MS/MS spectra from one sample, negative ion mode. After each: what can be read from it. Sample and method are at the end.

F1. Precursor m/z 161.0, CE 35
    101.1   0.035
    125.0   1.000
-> Tentative composition C6H3Cl2O-. A better scan would help confirm this. Retention 46.6 min.

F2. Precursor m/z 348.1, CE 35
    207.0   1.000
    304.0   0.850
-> Tentatively Ampicillin, CC1(C)SC2C(NC(=O)C(N)c3ccccc3)C(=O)N2C1C(=O)O or a related isomer (C16H19N3O4S, [M-H]-). A better scan would help confirm this. Retention 46.6 min.
Candidates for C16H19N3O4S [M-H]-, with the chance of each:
Ampicillin, CC1(C)SC2C(NC(=O)C(N)c3ccccc3)C(=O)N2C1C(=O)O: 56%
CC1(C)SC2CN(NC(=O)Cc3ccccc3)C(=O)N2C1C(=O)O: 3%
CC1(C(=O)O)CSC2C(NC(=O)C(N)c3ccccc3)C(=O)N2C1: 3%
other: 38%

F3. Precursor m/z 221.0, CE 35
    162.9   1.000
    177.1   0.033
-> [M-H]- of C8H6Cl2O3; best candidate, uncertain: 2,4-Dichlorophenoxyacetic acid, O=C(O)COc1ccc(Cl)cc1Cl. Class: Benzene and substituted derivatives. The selected precursor is its M+2 isotope peak. Retention 46.6 min.

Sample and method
Listed for the study as a whole: Jatropha curcas, blank sample
Acquired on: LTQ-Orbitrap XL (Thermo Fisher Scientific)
This injection: dev stage: stage 4; isolate: KDRI2022_SE15_JC0004; organism: Jatropha curcas; tissue: fruit
Dataset: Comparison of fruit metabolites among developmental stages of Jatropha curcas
